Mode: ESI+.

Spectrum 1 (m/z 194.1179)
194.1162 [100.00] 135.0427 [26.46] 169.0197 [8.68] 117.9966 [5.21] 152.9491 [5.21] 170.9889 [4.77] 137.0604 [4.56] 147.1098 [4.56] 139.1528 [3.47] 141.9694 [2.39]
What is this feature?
Ion formula probably C11H16NO2+. Retention time: 6.2 min.

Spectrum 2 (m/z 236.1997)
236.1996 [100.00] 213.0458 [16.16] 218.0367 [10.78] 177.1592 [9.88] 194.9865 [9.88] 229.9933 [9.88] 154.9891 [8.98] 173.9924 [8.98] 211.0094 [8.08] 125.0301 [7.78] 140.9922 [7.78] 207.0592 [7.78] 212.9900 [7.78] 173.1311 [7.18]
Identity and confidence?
Formula: undetermined. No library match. Retention time: 6.1 min.

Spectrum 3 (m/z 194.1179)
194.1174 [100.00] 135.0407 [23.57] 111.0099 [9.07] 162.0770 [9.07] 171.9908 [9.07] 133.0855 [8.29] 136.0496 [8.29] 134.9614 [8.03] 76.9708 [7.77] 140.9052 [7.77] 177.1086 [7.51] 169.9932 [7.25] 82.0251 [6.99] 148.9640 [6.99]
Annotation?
Ion formula probably C11H16NO2+. This scan alone may not settle the call. Retention time: 6.2 min.

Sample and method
MS platform: maXis
Run type: blank
Data set: CalTech murine model autism study
Accession: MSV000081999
